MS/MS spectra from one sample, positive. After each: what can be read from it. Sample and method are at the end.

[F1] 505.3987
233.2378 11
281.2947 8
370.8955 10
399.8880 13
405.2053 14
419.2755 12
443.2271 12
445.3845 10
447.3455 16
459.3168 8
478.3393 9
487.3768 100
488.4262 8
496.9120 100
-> Best ion formula, uncertain: C30H53N2O4+. A better scan would help confirm this. Much of the strong signal is not assigned to this ion. It comes off at 955 s.

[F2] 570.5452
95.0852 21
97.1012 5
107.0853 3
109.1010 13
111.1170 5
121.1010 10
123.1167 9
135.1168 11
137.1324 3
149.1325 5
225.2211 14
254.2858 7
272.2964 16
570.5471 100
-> Low-mass fragments fit 149.1325 C11H17+, 137.1324 C10H17+, 135.1168 C10H15+, 123.1167 C9H15+, 121.1010 C9H13+, 111.1170 C8H15+, 109.1010 C8H13+, 107.0853 C8H11+, 97.1012 C7H13+, 95.0852 C7H11+. Formula: undetermined. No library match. It comes off at 962 s.

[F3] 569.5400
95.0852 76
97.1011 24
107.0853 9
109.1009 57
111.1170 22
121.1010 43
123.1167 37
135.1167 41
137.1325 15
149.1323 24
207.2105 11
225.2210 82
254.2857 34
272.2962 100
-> Low-mass fragments fit 149.1323 C11H17+, 137.1325 C10H17+, 135.1167 C10H15+, 123.1167 C9H15+, 121.1010 C9H13+, 111.1170 C8H15+, 109.1009 C8H13+, 107.0853 C8H11+, 97.1011 C7H13+, 95.0852 C7H11+. Formula: undetermined. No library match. It comes off at 963 s.

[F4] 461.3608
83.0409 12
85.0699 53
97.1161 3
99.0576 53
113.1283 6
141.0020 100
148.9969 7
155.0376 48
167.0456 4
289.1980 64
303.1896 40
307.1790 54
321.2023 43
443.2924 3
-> Composition C29H49O4+; not identified further. A better scan would help confirm this. Much of the strong signal is not assigned to this ion. It comes off at 965 s.

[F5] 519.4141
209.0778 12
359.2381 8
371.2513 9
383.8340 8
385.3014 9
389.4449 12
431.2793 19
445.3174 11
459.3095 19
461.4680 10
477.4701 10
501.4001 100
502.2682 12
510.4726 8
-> Best ion formula, uncertain: C31H55N2O4+. It comes off at 969 s.

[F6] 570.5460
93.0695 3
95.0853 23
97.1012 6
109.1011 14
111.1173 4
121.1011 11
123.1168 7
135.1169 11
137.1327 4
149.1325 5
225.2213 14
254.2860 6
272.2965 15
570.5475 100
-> Low-mass fragments fit 149.1325 C11H17+, 137.1327 C10H17+, 135.1169 C10H15+, 123.1168 C9H15+, 121.1011 C9H13+, 111.1173 C8H15+, 109.1011 C8H13+, 97.1012 C7H13+, 95.0853 C7H11+, 93.0695 C7H9+. Formula: undetermined. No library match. It comes off at 971 s.

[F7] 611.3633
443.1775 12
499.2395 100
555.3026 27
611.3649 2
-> Best ion formula, uncertain: C40H52O3P+. It comes off at 978 s.
Peak assignments: 443.1775: C28H28O3P+ (C12H24 lost); 499.2395: C32H36O3P+ (C8H16 lost); 555.3026: C36H44O3P+ (C4H8 lost); 611.3649: C40H52O3P+ (precursor)
Candidates for C40H51O3P [M+H]+, with the chance of each: CC(C)(C)c1ccc(OP(Oc2ccc(-c3ccccc3)cc2)Oc2ccc(C(C)(C)C)cc2C(C)(C)C)c(C(C)(C)C)c1 (in silico), p=10%; none of these, p=90%

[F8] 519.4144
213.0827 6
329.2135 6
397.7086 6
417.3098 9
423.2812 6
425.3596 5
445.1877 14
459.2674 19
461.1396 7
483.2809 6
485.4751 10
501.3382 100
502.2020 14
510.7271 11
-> Best ion formula, uncertain: C31H55N2O4+. A better scan would help confirm this. Much of the strong signal is not assigned to this ion. It comes off at 981 s.

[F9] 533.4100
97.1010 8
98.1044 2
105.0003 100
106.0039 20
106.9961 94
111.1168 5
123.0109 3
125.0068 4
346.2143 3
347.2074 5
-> Low-mass fragments fit 111.1168 C8H15+, 97.1010 C7H13+. Formula: undetermined. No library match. It comes off at 994 s.

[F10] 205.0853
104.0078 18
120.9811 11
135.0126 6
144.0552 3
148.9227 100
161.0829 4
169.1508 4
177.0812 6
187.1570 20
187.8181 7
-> Best ion formula, uncertain: C12H13O3+. A better scan would help confirm this. Much of the strong signal is not assigned to this ion. It comes off at 996 s.

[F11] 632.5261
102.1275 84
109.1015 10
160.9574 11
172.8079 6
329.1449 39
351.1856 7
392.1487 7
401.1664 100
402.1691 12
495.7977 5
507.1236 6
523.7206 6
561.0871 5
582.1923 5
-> Low-mass fragments fit 109.1015 C8H13+, 102.1275 C6H16N+. Formula: undetermined. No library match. It comes off at 999 s.

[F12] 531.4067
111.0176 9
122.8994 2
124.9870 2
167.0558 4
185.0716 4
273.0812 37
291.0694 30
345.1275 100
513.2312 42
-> Best ion formula, uncertain: C30H59O5S+. A better scan would help confirm this. Much of the strong signal is not assigned to this ion. It comes off at 1002 s.

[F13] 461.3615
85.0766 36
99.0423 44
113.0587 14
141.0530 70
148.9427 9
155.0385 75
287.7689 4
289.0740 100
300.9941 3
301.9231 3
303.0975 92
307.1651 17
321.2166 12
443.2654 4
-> Composition C29H49O4+; not identified further. A better scan would help confirm this. Much of the strong signal is not assigned to this ion. It comes off at 1003 s.

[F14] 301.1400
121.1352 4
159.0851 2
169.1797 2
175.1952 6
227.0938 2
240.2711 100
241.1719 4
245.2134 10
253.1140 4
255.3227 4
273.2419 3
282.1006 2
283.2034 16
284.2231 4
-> Composition C16H22NaO4+; not identified further. Another ion of the same compound would help confirm this. It comes off at 1009 s.

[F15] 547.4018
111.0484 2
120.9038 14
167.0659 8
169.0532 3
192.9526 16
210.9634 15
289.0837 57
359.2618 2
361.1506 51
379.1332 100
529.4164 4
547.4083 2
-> Best ion formula, uncertain: C30H59O6S+. A better scan would help confirm this. Much of the strong signal is not assigned to this ion. It comes off at 1010 s.

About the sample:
Acquired on: LTQ Velos ETD
Study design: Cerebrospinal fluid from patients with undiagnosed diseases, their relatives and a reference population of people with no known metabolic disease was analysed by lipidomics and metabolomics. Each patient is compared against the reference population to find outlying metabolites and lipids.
Method: LC-MS/MS lipidomics, positive mode
Run type: pooled QC
Study: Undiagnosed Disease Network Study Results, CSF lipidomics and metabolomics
